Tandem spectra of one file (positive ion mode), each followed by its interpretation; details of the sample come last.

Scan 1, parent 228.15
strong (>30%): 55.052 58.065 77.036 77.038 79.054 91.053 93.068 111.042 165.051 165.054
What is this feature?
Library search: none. No confident formula. Low-mass fragments fit 77.038 C6H5+, 58.065 C3H8N+. Retention time: 53 s.

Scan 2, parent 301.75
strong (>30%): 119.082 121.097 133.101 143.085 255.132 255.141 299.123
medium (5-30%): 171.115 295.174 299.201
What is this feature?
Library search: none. No confident formula. Retention time: 622 s.

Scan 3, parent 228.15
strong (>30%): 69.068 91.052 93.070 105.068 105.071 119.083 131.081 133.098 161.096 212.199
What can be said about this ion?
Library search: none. No confident formula. Low-mass fragments fit 161.096 C11H13O+, 93.070 C7H9+. Retention time: 707 s.

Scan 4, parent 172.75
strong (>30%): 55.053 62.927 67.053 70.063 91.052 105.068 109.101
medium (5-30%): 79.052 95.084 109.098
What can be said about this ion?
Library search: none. No confident formula. Retention time: 804 s.

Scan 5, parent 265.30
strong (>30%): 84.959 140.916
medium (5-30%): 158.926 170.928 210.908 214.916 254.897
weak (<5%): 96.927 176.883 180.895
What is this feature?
Reads as inorganic or metal-containing ion. Retention time: 92 s.

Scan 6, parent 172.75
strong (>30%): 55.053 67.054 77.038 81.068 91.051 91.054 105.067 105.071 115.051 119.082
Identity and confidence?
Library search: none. No confident formula. Retention time: 687 s.

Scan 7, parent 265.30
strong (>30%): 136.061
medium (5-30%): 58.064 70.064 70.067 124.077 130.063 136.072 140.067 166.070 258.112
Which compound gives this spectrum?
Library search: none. No confident formula. Retention time: 154 s.

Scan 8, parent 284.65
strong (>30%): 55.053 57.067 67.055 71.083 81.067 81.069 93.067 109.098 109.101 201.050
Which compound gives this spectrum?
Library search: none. No confident formula. Retention time: 919 s.

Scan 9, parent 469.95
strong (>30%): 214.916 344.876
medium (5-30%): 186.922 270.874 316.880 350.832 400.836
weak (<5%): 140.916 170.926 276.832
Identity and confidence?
Reads as inorganic or metal-containing ion. Retention time: 93 s.

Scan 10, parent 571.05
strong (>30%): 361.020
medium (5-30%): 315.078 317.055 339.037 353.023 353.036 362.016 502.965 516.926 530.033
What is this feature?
Reads as inorganic or metal-containing ion. A better scan would help confirm this. Retention time: 113 s.

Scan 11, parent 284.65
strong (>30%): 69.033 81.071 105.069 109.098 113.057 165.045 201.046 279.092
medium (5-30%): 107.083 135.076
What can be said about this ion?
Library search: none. No confident formula. Low-mass fragments fit 69.033 C4H5O+. Retention time: 867 s.

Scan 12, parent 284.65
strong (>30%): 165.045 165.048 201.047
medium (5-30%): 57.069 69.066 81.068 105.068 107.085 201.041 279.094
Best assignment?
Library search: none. No confident formula. Retention time: 893 s.

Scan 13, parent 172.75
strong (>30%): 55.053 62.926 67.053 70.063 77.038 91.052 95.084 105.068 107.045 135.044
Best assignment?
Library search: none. No confident formula. Retention time: 843 s.

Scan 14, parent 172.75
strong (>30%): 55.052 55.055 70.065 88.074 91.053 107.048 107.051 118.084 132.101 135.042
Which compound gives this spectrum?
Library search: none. No confident formula. Retention time: 324 s.

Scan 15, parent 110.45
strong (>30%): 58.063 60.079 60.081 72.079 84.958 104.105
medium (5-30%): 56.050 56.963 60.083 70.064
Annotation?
Reads as inorganic or metal-containing ion. A better scan would help confirm this. Retention time: 101 s.

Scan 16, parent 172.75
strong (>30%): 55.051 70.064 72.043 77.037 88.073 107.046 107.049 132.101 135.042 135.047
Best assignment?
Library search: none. No confident formula. Retention time: 176 s.

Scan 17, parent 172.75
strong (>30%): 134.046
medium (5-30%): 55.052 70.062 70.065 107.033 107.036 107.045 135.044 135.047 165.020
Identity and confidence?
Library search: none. No confident formula. Retention time: 247 s.

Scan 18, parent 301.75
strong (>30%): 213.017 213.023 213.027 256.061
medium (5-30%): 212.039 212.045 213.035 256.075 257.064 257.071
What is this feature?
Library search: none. No confident formula. Retention time: 218 s.

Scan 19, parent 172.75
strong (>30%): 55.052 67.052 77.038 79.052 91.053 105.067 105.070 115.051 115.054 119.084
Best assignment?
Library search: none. No confident formula. Retention time: 626 s.

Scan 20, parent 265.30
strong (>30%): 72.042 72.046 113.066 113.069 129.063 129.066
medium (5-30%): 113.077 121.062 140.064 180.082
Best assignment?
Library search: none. No confident formula. Retention time: 340 s.

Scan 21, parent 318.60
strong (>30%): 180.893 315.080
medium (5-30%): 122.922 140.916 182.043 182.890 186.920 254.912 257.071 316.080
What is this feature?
Reads as inorganic or metal-containing ion. Retention time: 97 s.

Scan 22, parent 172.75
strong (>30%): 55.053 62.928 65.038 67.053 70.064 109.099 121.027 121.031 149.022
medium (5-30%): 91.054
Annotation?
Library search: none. No confident formula. Retention time: 881 s.

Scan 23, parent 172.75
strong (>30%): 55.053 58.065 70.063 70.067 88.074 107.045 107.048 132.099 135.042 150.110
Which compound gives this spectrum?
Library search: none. No confident formula. Retention time: 76 s.

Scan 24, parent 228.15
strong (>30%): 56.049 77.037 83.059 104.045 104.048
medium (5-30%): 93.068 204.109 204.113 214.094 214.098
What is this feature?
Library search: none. No confident formula. Retention time: 394 s.

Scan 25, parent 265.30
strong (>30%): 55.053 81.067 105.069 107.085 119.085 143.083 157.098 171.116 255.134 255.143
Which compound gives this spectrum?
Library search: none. No confident formula. Retention time: 724 s.

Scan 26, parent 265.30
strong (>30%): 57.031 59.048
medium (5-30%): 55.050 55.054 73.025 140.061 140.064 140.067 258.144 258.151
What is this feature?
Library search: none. No confident formula. Retention time: 393 s.

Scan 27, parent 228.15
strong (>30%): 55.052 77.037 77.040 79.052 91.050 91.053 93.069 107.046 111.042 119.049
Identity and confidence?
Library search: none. No confident formula. Retention time: 171 s.

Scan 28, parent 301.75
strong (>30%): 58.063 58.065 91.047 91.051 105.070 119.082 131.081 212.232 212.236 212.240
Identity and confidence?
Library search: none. No confident formula. Low-mass fragments fit 58.065 C3H8N+. Retention time: 850 s.

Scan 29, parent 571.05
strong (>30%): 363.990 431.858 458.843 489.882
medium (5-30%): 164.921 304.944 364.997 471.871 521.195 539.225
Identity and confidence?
Reads as inorganic or metal-containing ion. Retention time: 155 s.

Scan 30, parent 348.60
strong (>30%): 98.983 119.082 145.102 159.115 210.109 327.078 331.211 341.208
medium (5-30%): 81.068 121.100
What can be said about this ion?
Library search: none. No confident formula. Low-mass fragments fit 119.082 C4H11N2O2+. Retention time: 844 s.

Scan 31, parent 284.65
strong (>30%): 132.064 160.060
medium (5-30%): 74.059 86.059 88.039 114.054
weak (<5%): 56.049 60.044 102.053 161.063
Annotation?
Reads as inorganic or metal-containing ion. A better scan would help confirm this. Retention time: 108 s.

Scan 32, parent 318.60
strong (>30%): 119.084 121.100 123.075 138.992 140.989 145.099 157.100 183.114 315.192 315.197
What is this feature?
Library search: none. No confident formula. Retention time: 598 s.

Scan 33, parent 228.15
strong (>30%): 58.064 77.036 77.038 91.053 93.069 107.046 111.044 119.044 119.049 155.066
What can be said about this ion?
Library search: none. No confident formula. Low-mass fragments fit 77.038 C6H5+. Retention time: 18 s.

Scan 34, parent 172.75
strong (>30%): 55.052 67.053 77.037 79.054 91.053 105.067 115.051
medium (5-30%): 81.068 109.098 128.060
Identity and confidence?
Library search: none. No confident formula. Retention time: 421 s.

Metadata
Source given for the study: Water
Study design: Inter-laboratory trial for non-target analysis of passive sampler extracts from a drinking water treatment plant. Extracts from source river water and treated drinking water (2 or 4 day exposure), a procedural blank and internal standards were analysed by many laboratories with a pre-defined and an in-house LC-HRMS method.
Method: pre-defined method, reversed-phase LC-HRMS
Material: river water passive sampler extract
Repository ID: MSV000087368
